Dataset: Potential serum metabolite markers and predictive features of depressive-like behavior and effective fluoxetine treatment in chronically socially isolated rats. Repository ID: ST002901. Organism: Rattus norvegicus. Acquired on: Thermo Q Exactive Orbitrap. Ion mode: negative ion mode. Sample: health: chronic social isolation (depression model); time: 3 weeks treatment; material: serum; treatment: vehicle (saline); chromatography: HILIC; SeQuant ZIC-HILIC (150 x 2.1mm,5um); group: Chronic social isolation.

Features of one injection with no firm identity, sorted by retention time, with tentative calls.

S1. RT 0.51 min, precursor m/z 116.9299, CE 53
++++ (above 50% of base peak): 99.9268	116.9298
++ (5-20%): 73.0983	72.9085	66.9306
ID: Likely inorganic or metal-containing ion. Confidence 0.65. The spectrum may be mixed.

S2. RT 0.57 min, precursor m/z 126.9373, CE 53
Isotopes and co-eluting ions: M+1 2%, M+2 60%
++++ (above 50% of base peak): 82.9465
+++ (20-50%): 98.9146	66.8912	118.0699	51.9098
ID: Likely inorganic or metal-containing ion. Confidence 0.65.

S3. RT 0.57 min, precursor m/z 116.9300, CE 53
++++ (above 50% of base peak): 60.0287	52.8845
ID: Likely inorganic or metal-containing ion. This scan alone may not settle the call. Confidence 0.78. The spectrum may be mixed.

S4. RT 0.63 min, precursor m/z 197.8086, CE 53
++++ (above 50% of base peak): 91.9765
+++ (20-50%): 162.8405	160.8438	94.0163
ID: Likely inorganic or metal-containing ion. Confidence 0.65.

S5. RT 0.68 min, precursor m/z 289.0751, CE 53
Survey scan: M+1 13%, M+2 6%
++++ (above 50% of base peak): 165.1295 [C11H17O-]
+++ (20-50%): 289.0747 [C12H17O6S- precursor]
++ (5-20%): 209.1185 [C12H17O3-]	69.0345 [C4H5O-]	122.9892	176.8957	135.9490	77.9289
ID: Ion formula probably C12H17O6S-. This scan alone may not settle the call. Confidence 0.76.

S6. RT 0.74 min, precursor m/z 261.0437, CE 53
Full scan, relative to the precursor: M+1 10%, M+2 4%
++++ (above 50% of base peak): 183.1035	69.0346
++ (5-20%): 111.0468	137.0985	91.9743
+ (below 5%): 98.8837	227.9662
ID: Ion formula probably C10H13O6S-. This scan alone may not settle the call. Much of the strong signal is not assigned to this ion.

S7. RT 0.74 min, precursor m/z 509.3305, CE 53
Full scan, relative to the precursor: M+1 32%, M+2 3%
++++ (above 50% of base peak): 79.9578
+++ (20-50%): 509.3308 [C29H49O5S- precursor]
++ (5-20%): 163.0778 [C10H11O2-]	80.9656 [HO3S-]
+ (below 5%): 243.0338
ID: Ion C29H49O5S-, likely [M-H]- of C29H50O5S; structure open. Likely class: Prenol lipids. Confidence 0.87.
Ranked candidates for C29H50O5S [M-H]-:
- Cc1c(C)c2c(c(C)c1OS(=O)(=O)O)CCC(C)(CCCC(C)CCCC(C)CCCC(C)C)O2 (in silico) 0.21
- none of these 0.79

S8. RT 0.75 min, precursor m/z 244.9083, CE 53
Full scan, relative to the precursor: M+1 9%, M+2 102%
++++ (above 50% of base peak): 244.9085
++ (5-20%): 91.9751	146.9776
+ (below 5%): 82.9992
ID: Likely inorganic or metal-containing ion. This scan alone may not settle the call. Confidence 0.78.

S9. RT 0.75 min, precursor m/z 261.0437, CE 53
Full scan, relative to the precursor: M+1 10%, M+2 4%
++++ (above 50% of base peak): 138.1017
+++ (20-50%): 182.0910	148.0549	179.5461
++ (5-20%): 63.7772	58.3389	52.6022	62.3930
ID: Ion formula probably C10H13O6S-. This scan alone may not settle the call. Much of the strong signal is not assigned to this ion.

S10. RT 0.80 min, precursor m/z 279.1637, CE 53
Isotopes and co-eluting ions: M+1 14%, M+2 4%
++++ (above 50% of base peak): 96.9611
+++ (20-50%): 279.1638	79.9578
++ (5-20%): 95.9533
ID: Probably not a sample metabolite as such: calcium adduct ion, CaC15H27O2-. Confidence 0.83.

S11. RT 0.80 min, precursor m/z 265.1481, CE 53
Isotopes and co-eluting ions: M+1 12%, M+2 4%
++++ (above 50% of base peak): 96.9612 [HO4S-]
+++ (20-50%): 265.1481 [C12H25O4S- precursor]	79.9578
++ (5-20%): 95.9532
ID: [M-H]- of C12H26O4S; a weak lead is Dodecyl sulfate, CCCCCCCCCCCCOS(=O)(=O)O or something close to it. Likely class: Organic sulfuric acids and derivatives. Confidence 0.61.
Ranked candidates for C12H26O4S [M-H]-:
- Dodecyl sulfate, CCCCCCCCCCCCOS(=O)(=O)O 0.61
- none of these 0.39

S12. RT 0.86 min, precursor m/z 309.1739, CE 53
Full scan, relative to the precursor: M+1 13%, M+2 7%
++++ (above 50% of base peak): 96.9612 [HO4S-]	309.1742 [C14H29O5S- precursor]
+++ (20-50%): 79.9578
++ (5-20%): 95.9532
+ (below 5%): 122.9770
ID: [M-H]- of C14H30O5S; a weak lead is C12-ae1s (tentative), CCCCCCCCCCCCOCCOS(=O)(=O)O or something close to it. Likely class: Organic sulfuric acids and derivatives. Confidence 0.64.
Ranked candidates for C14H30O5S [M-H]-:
- C12-ae1s (tentative), CCCCCCCCCCCCOCCOS(=O)(=O)O 0.64
- none of these 0.36

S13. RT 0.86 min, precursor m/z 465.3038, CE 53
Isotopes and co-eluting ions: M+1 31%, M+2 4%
++++ (above 50% of base peak): 96.9612 [HO4S-]
+++ (20-50%): 465.3044 [C27H45O4S- precursor]
++ (5-20%): 79.9578
ID: Likely cholesterol sulfate, CC(C)CCCC(C)C1CCC2C3CC=C4CC(OS(=O)(=O)O)CCC4(C)C3CCC12C or a close isomer (C27H46O4S, [M-H]-). Likely class: Steroids and steroid derivatives. Confidence 0.84.
Ranked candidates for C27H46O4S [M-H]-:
- cholesterol sulfate, CC(C)CCCC(C)C1CCC2C3CC=C4CC(OS(=O)(=O)O)CCC4(C)C3CCC12C 0.32
- none of these 0.68

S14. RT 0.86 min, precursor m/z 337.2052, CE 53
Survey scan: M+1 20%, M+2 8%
++++ (above 50% of base peak): 96.9611 [HO4S-]	337.2057 [C16H33O5S- precursor]
+++ (20-50%): 79.9578
++ (5-20%): 95.9532
ID: [M-H]- of C16H34O5S; a weak lead is 2-tetradecoxyethyl hydrogen sulfate, CCCCCCCCCCCCCCOCCOS(=O)(=O)O or something close to it. Likely class: Organic sulfuric acids and derivatives. Confidence 0.66.
Ranked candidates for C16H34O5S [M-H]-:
- 2-tetradecoxyethyl hydrogen sulfate, CCCCCCCCCCCCCCOCCOS(=O)(=O)O 0.66
- none of these 0.34

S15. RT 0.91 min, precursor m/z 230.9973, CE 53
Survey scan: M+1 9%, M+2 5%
++++ (above 50% of base peak): 151.0413 [C8H7O3-]
+++ (20-50%): 92.0275 [C6H4O-•]	230.9973 [C8H7O6S- precursor]	136.0178 [C7H4O3-•]
++ (5-20%): 108.0230 [C6H4O2-•]	95.0147 [C5H3O2-]
+ (below 5%): 91.0196	82.0064	110.9771
ID: Ion formula probably C8H7O6S-. Confidence 0.89.
Ranked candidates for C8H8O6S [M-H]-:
- methyl-4-hydroxybenzoate O-sulfate, COC(=O)c1ccc(OS(=O)(=O)O)cc1 0.19
- Vanillin-4-sulfate, COc1cc(C=O)ccc1OS(=O)(=O)O 0.04
- none of these 0.77
